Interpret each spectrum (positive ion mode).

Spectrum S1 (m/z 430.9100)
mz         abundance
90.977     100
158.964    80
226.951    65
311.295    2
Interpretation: Likely inorganic or metal-containing ion. Estimated probability 0.80. Retention time: 408 s.

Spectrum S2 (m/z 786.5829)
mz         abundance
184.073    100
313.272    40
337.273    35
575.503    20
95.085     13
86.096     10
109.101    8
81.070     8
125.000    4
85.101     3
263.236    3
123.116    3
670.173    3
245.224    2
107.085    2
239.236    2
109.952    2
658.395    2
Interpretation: By mass alone: 109.101 C8H13+, 95.085 C7H11+, 86.096 C5H12N+, 81.070 C6H9+. No confident formula. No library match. Retention time: 411 s.

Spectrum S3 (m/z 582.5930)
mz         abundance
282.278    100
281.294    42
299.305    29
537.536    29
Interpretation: [M+NH4]+ of C36H72N2O2; a weak lead is N-[2-(hexadecanoylamino)ethyl]octadecanamide, CCCCCCCCCCCCCCCCCC(=O)NCCNC(=O)CCCCCCCCCCCCCCC or something close to it. Estimated probability 0.65. Retention time: 413 s.
Ranked candidates for C36H72N2O2 [M+NH4]+: 65% N-[2-(hexadecanoylamino)ethyl]octadecanamide, CCCCCCCCCCCCCCCCCC(=O)NCCNC(=O)CCCCCCCCCCCCCCC; 35% not listed
Annotated peaks: 537.536: C34H69N2O2+ (C2H7N lost); 299.305: C18H39N2O+; 282.278: C18H36NO+; 281.294: C18H37N2+

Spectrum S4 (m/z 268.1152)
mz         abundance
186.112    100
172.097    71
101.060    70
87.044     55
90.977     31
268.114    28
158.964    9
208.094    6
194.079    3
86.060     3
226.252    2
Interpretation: Ion C11H19NNaO5+, likely [M+Na]+ of C11H19NO5; structure open. Likely class: Carboxylic acids and derivatives. Another ion of the same compound would help confirm this. Estimated probability 0.84. Retention time: 413 s.
Annotated peaks: 268.114: precursor; 208.094: C9H15NNaO3+ (C2H4O2 lost); 186.112: C9H16NO3+ (C2H3NaO2 lost); 172.097: C8H14NO3+ (C3H5NaO2 lost); 101.060: C5H9O2+ (C6H10NNaO3 lost); 87.044: C4H7O2+ (C7H12NNaO3 lost)

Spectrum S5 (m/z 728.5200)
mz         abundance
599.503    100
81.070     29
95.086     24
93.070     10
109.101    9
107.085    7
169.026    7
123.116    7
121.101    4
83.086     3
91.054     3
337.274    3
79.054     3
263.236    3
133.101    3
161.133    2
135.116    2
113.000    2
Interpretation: Likely CCCCCC=CCC=CCCCCCCCC(=O)OCC(COP(=O)(O)OC)OC(=O)CCCCCCCC=CCC=CCCCCC or a close isomer (C40H71O8P, [M+NH4]+). Likely class: Glycerophospholipids. Estimated probability 0.74. Retention time: 413 s.
Ranked candidates for C40H71O8P [M+NH4]+: 74% CCCCCC=CCC=CCCCCCCCC(=O)OCC(COP(=O)(O)OC)OC(=O)CCCCCCCC=CCC=CCCCCC; 3% CCC=CCC=CCC=CCCCCCCCCCC(=O)OC(COC(=O)CCCCCCCC=CCCCCCC)COP(=O)(O)OC; 23% not listed
Annotated peaks: 599.503: C39H67O4+ (CH8NO4P lost); 169.026: C4H10O5P+; 123.116: C9H15+; 121.101: C9H13+; 109.101: C8H13+; 107.085: C8H11+; 95.086: C7H11+; 93.070: C7H9+; 81.070: C6H9+

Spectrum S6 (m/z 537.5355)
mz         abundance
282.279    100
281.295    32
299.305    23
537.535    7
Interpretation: Likely N-[2-(hexadecanoylamino)ethyl]hexadecanamide, CCCCCCCCCCCCCCCC(=O)NCCNC(=O)CCCCCCCCCCCCCCC or a close isomer (C34H68N2O2, [M+H]+). Likely class: Fatty Acyls. Estimated probability 0.73. Retention time: 415 s.
Ranked candidates for C34H68N2O2 [M+H]+: 73% N-[2-(hexadecanoylamino)ethyl]hexadecanamide, CCCCCCCCCCCCCCCC(=O)NCCNC(=O)CCCCCCCCCCCCCCC; 4% 2-hexyl-N-[2-(2-hexyldecanoylamino)ethyl]decanamide, CCCCCCCCC(CCCCCC)C(=O)NCCNC(=O)C(CCCCCC)CCCCCCCC; 23% not listed
Annotated peaks: 537.535: precursor; 299.305: C18H39N2O+; 282.279: C18H36NO+; 281.295: C18H37N2+

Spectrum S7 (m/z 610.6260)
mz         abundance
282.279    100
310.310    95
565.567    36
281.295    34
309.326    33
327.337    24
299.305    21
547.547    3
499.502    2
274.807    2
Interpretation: Ion formula probably C38H80N3O2+. Another ion of the same compound would help confirm this. Estimated probability 0.82. Retention time: 417 s.
Annotated peaks: 565.567: C36H73N2O2+ (C2H7N lost); 327.337: C20H43N2O+; 310.310: C20H40NO+; 309.326: C20H41N2+; 299.305: C18H39N2O+; 282.279: C18H36NO+; 281.295: C18H37N2+

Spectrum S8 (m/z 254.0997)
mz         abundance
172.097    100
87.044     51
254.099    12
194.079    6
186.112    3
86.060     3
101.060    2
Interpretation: [M+Na]+ of C10H17NO5; best candidate, uncertain: 2-[acetyl(2-acetyloxyethyl)amino]ethyl acetate, CC(=O)OCCN(CCOC(C)=O)C(C)=O. Likely class: Carboxylic acids and derivatives. Estimated probability 0.65. Retention time: 418 s.
Ranked candidates for C10H17NO5 [M+Na]+: 65% 2-[acetyl(2-acetyloxyethyl)amino]ethyl acetate, CC(=O)OCCN(CCOC(C)=O)C(C)=O; 35% not listed
Annotated peaks: 254.099: precursor; 194.079: C8H13NNaO3+ (C2H4O2 lost); 172.097: C8H14NO3+ (C2H3NaO2 lost); 87.044: C4H7O2+ (C6H10NNaO3 lost)

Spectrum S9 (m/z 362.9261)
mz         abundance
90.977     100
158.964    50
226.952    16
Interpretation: Likely salt cluster ion: C5H5O10Na6+. Estimated probability 0.94. Retention time: 424 s.

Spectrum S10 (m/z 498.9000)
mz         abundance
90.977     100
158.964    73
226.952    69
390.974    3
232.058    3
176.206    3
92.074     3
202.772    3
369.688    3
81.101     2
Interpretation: Likely salt cluster ion: C7H3O10F6Na6+. Estimated probability 0.96. Retention time: 426 s.

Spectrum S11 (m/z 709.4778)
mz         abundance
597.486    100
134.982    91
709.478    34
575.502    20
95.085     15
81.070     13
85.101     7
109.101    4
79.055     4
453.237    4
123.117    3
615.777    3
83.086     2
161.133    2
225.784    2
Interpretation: Ion C38H71NaO8P+, likely [M+Na]+ of C38H71O8P; structure open. Likely class: Glycerophospholipids. Estimated probability 0.99. Retention time: 431 s.
Ranked candidates for C38H71O8P [M+Na]+: 30% CCCCCC=CCC=CCCCCCCCC(=O)OC(COC(=O)CCCCCCCCCCCCCCC)COP(=O)(O)OC; 5% CCCCCC=CCC=CCCCCCCCC(=O)OCC(COP(=O)(O)OC)OC(=O)CCCCCCCCCCCCCCC (in silico); 4% CCCCCCC=CCC=CCCCCCCCC(=O)OC(COC(=O)CCCCCCCCCCCCCC)COP(=O)(O)OC; 3% CCCCCC=CCC=CCCCCCCCCCC(=O)OC(COC(=O)CCCCCCCCCCCCC)COP(=O)(O)OC; 58% not listed
Annotated peaks: 709.478: precursor; 134.982: CH5NaO4P+; 109.101: C8H13+; 95.085: C7H11+; 85.101: C6H13+; 81.070: C6H9+

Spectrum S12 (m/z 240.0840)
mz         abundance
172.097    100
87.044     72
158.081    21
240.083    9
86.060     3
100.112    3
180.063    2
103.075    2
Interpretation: By mass alone: 158.081 C7H12NO3+, 87.044 C4H7O2+. Candidate ion formulas, none certain: C9H15NNaO5+ (score 0.22, explains 92%). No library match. Retention time: 432 s.

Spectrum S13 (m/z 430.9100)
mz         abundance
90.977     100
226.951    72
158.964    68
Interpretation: Likely inorganic or metal-containing ion. Estimated probability 0.80. Retention time: 434 s.

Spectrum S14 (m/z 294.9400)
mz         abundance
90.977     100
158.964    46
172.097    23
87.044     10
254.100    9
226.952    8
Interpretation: Likely inorganic or metal-containing ion. Estimated probability 0.80. Retention time: 435 s.

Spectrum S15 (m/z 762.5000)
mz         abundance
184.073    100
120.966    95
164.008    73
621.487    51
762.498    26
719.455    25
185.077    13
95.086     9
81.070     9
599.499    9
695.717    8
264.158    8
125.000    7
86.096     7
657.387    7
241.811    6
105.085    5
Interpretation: Ion formula probably C41H74NNaO8P+. Likely class: Glycerophospholipids. Estimated probability 0.74. Retention time: 438 s.
Annotated peaks: 762.498: precursor; 599.499: C37H68NaO4+ (C4H6NO4P lost); 264.158: C13H23NNaO3+; 164.008: C2H8NNaO4P+; 95.086: C7H11+; 86.096: C5H12N+; 81.070: C6H9+

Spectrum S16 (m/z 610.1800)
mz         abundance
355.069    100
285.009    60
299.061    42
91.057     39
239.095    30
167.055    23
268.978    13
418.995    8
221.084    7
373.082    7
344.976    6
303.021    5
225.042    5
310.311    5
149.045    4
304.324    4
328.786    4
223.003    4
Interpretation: Likely siloxane background ion. Estimated probability 0.95. Retention time: 441 s.

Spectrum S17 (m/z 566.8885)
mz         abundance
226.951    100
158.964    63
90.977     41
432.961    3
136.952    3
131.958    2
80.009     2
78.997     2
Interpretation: Likely inorganic or metal-containing ion. Estimated probability 0.80. Retention time: 444 s.

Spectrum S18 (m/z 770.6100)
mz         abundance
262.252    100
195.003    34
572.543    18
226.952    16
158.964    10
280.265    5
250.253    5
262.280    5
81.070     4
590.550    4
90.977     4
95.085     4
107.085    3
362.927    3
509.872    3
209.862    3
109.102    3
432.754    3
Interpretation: Ion C44H84NO9+, likely [M+H]+ of C44H83NO9; structure open. A better scan would help confirm this. Estimated probability 0.80. Retention time: 446 s.
Annotated peaks: 280.265: C18H34NO+; 262.252: C18H32N+; 250.253: C17H32N+

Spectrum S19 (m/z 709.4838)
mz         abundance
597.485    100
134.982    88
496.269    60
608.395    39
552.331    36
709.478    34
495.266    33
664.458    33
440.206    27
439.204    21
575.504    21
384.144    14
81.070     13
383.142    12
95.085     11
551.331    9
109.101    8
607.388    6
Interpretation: Ion formula probably C40H70O8P+. A better scan would help confirm this. Much of the strong signal is not assigned to this ion. Retention time: 453 s.

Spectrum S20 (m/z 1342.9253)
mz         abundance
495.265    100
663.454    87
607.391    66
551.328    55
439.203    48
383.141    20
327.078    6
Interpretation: Ion formula probably C84H130NO8P2+. Another ion of the same compound would help confirm this. Much of the strong signal is not assigned to this ion. Retention time: 458 s.

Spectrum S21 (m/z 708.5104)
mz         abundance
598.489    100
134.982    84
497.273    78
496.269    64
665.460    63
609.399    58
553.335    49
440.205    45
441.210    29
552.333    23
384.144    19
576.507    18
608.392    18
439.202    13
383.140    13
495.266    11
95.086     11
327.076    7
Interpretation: By mass alone: 95.086 C7H11+. No confident formula. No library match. Retention time: 459 s.

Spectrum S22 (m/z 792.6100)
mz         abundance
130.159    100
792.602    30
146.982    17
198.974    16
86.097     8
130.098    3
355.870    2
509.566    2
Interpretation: By mass alone: 130.159 C8H20N+, 86.097 C5H12N+. No confident formula. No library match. Retention time: 459 s.

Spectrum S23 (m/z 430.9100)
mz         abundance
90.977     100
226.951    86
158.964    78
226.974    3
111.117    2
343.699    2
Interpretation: Likely inorganic or metal-containing ion. Estimated probability 0.80. Retention time: 460 s.

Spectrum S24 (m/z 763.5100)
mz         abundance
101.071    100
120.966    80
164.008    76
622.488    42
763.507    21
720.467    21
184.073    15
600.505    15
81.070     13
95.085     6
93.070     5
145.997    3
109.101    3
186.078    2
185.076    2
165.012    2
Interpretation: Ion formula probably C41H74NNaO8P+. What was isolated is the M+1 isotope of that ion. Retention time: 460 s.

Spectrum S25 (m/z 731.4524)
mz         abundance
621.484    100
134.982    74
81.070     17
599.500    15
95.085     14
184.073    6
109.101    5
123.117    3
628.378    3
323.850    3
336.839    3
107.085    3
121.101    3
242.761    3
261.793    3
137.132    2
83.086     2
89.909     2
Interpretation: By mass alone: 95.085 C7H11+, 81.070 C6H9+. No confident formula. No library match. Retention time: 460 s.

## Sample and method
Species: Zea mays, Bacillus subtilis
MS platform: Q-Exactive
Preparation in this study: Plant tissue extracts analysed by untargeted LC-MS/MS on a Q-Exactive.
Material: root
Time: time point T3
Title: Corn Time Laps II
Tags: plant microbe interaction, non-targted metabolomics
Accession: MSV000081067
